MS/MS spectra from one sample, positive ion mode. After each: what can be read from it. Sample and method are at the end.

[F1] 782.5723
strong (>30%): 184.074
medium (5-30%): 146.987 148.984 158.967 226.958 304.977 578.528 597.502 599.511 600.504 [C33H72NNaO4P+] 723.465
weak (<5%): 152.964 164.995 184.031 185.086 200.955 [C4H3NaO6P+] 578.402
Result: Ion formula C42H82NNaO8P+; adduct and structure open. Class: Glycerophospholipids. A better scan would help confirm this. (p = 0.90). RT = 10.1 min

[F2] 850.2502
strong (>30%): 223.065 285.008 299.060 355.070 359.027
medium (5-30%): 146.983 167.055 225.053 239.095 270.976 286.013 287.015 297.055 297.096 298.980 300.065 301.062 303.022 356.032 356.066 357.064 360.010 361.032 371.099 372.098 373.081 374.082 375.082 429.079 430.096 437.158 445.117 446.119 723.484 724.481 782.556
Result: Reads as siloxane background ion. (p = 0.95). RT = 9.3 min

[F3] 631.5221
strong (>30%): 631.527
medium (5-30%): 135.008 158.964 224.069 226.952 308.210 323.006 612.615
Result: Reads as inorganic or metal-containing ion. A better scan would help confirm this. (p = 0.78). RT = 10.1 min

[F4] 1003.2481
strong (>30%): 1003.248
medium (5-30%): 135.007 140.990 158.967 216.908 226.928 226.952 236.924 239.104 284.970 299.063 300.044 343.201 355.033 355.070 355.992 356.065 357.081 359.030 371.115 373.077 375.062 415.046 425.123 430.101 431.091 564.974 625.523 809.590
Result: Reads as siloxane background ion. A better scan would help confirm this. (p = 0.93). RT = 10.1 min

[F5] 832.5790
strong (>30%): 184.076 [C12H10NO+]
medium (5-30%): 146.986 185.085 628.492 649.516 650.516 652.595 773.511 [C45H74O8P+ (C3H9N lost)] 832.571
weak (<5%): 627.521 628.558 651.522 776.546
Result: Probably PC 40:7, C48H82NO8P, as [M+H]+. A better scan would help confirm this. (p = 0.78). RT = 8.9 min

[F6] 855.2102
strong (>30%): 855.210 [C42H40NaO18+ (precursor)]
weak (<5%): 142.136 146.984 167.056 [C5H11O6+] 223.064 224.017 224.065 225.049 226.950 285.005 286.020 287.020 297.074 299.033 299.065 [C18H12NaO3+] 300.064 301.058 303.026 342.997 355.023 355.069 356.069 357.009 357.062 358.068 359.025 [C13H11O12+] 360.022 361.025 371.101 [C25H16NaO2+] 373.088 375.082 376.094 429.085 430.095 431.090 656.210
Result: Best ion formula, uncertain: C42H40NaO18+. A better scan would help confirm this. (p = 0.74). RT = 9.3 min

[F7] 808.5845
strong (>30%): 146.982 184.074 625.517
medium (5-30%): 164.993 216.923 226.952 263.232 465.229 603.441 [C33H64O7P+] 603.526 604.536 626.528 627.523 749.472 749.523 750.514 751.467 751.531 [C43H76O8P+ (C3H7N lost)] 808.592 [C46H83NO8P+ (precursor)]
weak (<5%): 200.957 270.966 336.922 524.321 673.650
Result: Best ion formula, uncertain: C46H83NO8P+. (p = 0.89). RT = 9.7 min

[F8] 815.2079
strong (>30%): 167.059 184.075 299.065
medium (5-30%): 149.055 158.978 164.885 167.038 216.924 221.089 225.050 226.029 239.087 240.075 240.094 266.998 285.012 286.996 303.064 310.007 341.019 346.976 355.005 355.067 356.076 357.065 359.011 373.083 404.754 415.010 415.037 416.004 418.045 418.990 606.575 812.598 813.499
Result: Reads as siloxane background ion. A better scan would help confirm this. (p = 0.93). RT = 9.3 min

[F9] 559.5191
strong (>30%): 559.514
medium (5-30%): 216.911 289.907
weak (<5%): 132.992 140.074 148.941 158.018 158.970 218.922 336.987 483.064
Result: Reads as inorganic or metal-containing ion. A better scan would help confirm this. (p = 0.78). RT = 9.8 min

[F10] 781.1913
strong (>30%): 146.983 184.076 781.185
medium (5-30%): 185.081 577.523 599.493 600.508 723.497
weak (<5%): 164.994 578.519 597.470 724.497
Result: Reads as siloxane background ion. A better scan would help confirm this. (p = 0.93). RT = 8.9 min

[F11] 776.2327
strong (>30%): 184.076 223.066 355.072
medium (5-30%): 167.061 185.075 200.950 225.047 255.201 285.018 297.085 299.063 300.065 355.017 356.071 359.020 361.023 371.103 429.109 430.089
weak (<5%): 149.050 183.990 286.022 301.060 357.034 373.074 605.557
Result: Reads as siloxane background ion. A better scan would help confirm this. (p = 0.93). RT = 8.9 min

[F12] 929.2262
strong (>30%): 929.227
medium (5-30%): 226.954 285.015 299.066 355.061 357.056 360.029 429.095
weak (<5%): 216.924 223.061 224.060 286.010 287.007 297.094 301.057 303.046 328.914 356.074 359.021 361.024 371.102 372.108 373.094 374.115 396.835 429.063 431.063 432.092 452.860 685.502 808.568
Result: Reads as siloxane background ion. A better scan would help confirm this. (p = 0.93). RT = 9.6 min

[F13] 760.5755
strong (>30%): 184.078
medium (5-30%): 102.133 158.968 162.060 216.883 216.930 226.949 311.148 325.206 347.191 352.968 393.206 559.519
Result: Ion formula C42H83NO8P+; adduct and structure open. A better scan would help confirm this. Some main peaks are unassigned, so the spectrum may be mixed. RT = 10.0 min

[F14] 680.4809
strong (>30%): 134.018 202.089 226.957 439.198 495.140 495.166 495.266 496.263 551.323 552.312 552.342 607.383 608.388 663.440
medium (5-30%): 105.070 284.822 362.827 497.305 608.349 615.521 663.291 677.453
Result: Best ion formula, uncertain: C42H67NO4P+. A better scan would help confirm this. RT = 9.8 min

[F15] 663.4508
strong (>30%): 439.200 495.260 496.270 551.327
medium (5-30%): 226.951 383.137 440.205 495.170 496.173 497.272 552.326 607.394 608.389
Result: [M+H]+ of C42H63O4P, probably Tris(2,4-di-tert-butylphenyl)phosphate, CC(C)(C)c1ccc(OP(=O)(Oc2ccc(C(C)(C)C)cc2C(C)(C)C)Oc2ccc(C(C)(C)C)cc2C(C)(C)C)c(C(C)(C)C)c1. Some main peaks are unassigned, so the spectrum may be mixed. RT = 9.8 min

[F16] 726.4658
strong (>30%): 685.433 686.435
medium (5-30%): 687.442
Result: Ranked ion formulas (unconfirmed): C35H68NO14+ (86% of fragment height). RT = 9.8 min

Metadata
Source given for the study: animalia
Instrument: maXis
Preparation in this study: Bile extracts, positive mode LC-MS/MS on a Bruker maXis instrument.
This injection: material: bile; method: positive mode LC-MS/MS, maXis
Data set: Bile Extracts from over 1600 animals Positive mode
